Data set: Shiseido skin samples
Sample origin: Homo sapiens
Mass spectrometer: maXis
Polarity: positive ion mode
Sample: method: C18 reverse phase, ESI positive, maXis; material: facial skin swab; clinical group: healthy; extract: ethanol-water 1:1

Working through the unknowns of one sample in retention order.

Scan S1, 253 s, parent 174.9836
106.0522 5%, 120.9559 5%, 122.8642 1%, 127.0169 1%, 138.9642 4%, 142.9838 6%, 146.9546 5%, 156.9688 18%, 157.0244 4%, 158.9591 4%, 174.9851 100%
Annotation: Reads as inorganic or metal-containing ion. A better scan would help confirm this. (p = 0.78)

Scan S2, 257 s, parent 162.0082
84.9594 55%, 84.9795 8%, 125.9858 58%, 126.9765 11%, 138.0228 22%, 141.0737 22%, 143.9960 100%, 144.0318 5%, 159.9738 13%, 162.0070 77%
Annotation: Reads as inorganic or metal-containing ion. (p = 0.80)

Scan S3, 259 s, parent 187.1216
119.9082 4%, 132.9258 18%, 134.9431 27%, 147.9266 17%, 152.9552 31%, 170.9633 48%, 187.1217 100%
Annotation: The ion is C10H16N2Na+. This ion alone may not settle the call. Much of the strong signal is not assigned to this ion.

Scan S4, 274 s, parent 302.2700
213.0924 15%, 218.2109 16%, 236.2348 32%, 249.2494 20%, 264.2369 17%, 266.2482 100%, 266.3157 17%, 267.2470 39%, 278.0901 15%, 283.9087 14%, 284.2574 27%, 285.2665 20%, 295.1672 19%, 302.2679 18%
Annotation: Best ion formula, uncertain: C17H36NO3+. Much of the strong signal is not assigned to this ion.

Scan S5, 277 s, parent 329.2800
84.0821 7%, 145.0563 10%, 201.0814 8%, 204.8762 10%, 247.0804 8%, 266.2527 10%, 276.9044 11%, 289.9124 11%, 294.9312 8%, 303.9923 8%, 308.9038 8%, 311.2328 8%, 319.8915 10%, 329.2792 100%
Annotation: Best ion formula, uncertain: C18H37N2O3+. A better scan would help confirm this.

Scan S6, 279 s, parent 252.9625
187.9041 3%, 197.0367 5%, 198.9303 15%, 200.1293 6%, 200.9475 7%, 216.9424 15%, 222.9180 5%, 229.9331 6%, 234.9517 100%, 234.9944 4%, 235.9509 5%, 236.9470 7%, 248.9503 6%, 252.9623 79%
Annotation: Reads as inorganic or metal-containing ion. (p = 0.80)

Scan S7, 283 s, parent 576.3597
103.0765 100% (C5H11O2+), 117.0917 100% (C6H13O2+), 147.1026 76% (C7H15O3+), 175.1292 45%, 177.1103 73% (C8H17O4+), 191.1279 39% (C9H19O4+), 210.1414 32%, 315.1834 31%, 331.1744 35%, 391.2366 31%, 479.2819 36% (C23H43O10+ (C2H11NO3 lost)), 573.8284 39%, 574.3044 51%, 574.8198 65%
Annotation: The ion is C25H54NO13+. A better scan would help confirm this. (p = 0.92)

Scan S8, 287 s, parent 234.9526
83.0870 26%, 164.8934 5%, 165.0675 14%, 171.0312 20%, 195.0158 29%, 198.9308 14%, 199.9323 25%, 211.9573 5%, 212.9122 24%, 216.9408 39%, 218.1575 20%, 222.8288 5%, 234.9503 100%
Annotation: Losses from the precursor: H2O to 216.9408, 2 H2O to 198.9308. No formula scored well. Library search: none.

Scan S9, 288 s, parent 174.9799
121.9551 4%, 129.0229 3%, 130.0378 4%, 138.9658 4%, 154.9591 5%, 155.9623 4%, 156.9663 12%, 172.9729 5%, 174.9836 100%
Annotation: Reads as inorganic or metal-containing ion. A better scan would help confirm this. (p = 0.77)

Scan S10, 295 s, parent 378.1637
175.1246 3% (C10H20Cl+), 226.9060 3%, 232.0133 3%, 240.2315 4%, 247.1107 4% (C15H16FO2+), 272.8885 4%, 284.1850 4%, 312.7194 3%, 318.2168 4%, 360.1538 44% (C21H24ClFNO+ (H2O lost)), 361.1525 11%, 362.1466 4%, 370.3784 3%, 378.1606 100% (precursor)
Annotation: [M+H]+ of C21H25ClFNO2; best candidate, uncertain: Reduced haloperidol, OC(CCCN1CCC(O)(c2ccc(Cl)cc2)CC1)c1ccc(F)cc1. (p = 0.58).
Candidates for C21H25ClFNO2 [M+H]+, with the chance of each: Reduced haloperidol, OC(CCCN1CCC(O)(c2ccc(Cl)cc2)CC1)c1ccc(F)cc1 (0.58) | not listed (0.42)

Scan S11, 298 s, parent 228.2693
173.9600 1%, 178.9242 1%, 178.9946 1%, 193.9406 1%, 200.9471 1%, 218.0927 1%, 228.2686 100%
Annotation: Best ion formula, uncertain: C15H34N+. A better scan would help confirm this.

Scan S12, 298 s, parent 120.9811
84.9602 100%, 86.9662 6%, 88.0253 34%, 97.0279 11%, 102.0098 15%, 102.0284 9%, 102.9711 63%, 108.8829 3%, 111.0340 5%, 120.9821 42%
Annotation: Reads as inorganic or metal-containing ion. A better scan would help confirm this. (p = 0.71)

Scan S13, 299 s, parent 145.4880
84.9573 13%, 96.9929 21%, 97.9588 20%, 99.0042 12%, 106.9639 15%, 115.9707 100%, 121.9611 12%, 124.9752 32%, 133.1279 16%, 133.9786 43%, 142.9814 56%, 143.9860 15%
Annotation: Reads as inorganic or metal-containing ion. (p = 0.80)

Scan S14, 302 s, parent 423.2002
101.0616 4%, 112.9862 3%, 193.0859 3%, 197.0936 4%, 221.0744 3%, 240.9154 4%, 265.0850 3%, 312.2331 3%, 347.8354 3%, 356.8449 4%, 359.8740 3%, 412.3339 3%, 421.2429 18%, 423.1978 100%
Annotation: No formula scored well. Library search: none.

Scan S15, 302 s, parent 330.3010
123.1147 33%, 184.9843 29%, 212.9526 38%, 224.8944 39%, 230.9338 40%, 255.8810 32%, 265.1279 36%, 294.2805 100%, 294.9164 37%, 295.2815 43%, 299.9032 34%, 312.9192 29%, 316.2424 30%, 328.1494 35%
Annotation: Best ion formula, uncertain: C19H40NO3+. Much of the strong signal is not assigned to this ion.

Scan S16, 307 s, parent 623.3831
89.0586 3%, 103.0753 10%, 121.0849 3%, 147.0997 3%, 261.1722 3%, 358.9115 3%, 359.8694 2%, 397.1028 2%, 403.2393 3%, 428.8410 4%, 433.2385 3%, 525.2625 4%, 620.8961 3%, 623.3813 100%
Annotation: No formula scored well. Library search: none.

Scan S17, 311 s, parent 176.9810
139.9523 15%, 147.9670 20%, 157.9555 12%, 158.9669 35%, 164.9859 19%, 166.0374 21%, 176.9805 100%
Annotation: Reads as inorganic or metal-containing ion. A better scan would help confirm this. (p = 0.75)

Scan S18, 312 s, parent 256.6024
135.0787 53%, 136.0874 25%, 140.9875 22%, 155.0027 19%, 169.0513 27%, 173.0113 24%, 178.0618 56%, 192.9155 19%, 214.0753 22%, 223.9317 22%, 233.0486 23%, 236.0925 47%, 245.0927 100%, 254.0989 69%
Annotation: No formula scored well. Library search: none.

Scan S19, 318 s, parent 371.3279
103.0967 8%, 173.1340 11% (C13H17+), 176.1528 10%, 225.1550 13%, 229.0220 11%, 235.2141 9%, 240.9292 10%, 268.2652 100% (C17H34NO+), 269.2719 26%, 270.2811 11% (C17H36NO+), 302.1689 8%, 316.8542 9%, 369.3025 10%, 371.3291 10% (precursor)
Annotation: The ion is C21H43N2O3+. A better scan would help confirm this. (p = 0.94)

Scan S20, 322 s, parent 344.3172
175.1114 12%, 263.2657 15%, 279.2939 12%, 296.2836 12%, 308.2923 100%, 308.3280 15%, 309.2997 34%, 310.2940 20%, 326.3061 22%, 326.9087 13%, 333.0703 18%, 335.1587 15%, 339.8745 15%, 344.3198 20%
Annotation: The ion is C20H42NO3+.

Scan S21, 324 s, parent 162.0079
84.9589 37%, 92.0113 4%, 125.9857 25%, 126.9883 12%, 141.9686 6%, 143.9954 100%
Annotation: Reads as inorganic or metal-containing ion. (p = 0.80)

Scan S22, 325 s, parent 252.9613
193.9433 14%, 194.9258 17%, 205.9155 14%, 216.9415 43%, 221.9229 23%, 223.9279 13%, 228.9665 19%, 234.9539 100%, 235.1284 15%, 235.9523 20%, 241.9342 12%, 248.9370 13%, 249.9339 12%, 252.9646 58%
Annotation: Reads as inorganic or metal-containing ion. A better scan would help confirm this. (p = 0.76)

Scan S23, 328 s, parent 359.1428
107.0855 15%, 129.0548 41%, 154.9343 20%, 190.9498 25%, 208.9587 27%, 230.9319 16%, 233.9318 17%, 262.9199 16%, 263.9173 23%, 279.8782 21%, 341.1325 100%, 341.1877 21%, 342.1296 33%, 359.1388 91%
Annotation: Losses from the precursor: H2O to 341.1325. No formula scored well. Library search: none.

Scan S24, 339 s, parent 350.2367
96.0910 8%, 140.0373 100% (C3H10NO3S+), 140.0610 7%, 253.9113 8%, 255.8796 7%, 266.8546 9%, 299.9058 9%, 302.8686 10%, 303.3685 7%, 308.7886 11%, 312.6783 9%, 325.8738 7%, 328.0516 7%, 350.2345 41% (precursor)
Annotation: [M+H]+ of C17H35NO4S; a weak lead is 2-[methyl(tetradecanoyl)amino]ethanesulfonic acid, CCCCCCCCCCCCCC(=O)N(C)CCS(=O)(=O)O or something close to it. A better scan would help confirm this. (p = 0.68).
Candidates for C17H35NO4S [M+H]+, with the chance of each: 2-[methyl(tetradecanoyl)amino]ethanesulfonic acid, CCCCCCCCCCCCCC(=O)N(C)CCS(=O)(=O)O (0.68) | not listed (0.32)

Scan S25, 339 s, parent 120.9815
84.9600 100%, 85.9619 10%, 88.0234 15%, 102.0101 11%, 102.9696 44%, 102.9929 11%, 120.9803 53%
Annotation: Probably not a sample metabolite as such: calcium adduct ion, CaCH5O4+. A better scan would help confirm this. (p = 0.81)

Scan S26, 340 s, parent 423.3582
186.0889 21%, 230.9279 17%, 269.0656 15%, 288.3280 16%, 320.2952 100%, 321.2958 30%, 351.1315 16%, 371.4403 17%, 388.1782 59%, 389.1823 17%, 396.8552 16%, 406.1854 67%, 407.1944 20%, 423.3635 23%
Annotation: Best ion formula, uncertain: C25H47N2O3+. A better scan would help confirm this. Much of the strong signal is not assigned to this ion.

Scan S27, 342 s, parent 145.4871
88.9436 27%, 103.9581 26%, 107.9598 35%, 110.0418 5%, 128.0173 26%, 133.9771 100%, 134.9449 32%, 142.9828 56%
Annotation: Reads as inorganic or metal-containing ion. A better scan would help confirm this. (p = 0.73)

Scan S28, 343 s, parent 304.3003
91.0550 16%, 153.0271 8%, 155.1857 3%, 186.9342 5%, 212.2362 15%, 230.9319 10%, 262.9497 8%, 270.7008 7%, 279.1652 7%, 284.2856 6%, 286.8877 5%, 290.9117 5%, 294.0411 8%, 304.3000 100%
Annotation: The ion is C21H38N+.

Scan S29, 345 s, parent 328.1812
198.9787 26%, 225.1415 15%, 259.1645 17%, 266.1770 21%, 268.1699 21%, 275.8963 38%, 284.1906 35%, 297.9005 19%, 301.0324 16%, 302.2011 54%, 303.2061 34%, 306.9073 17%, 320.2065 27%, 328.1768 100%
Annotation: Losses from the precursor: CO2 to 284.1906. No formula scored well. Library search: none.
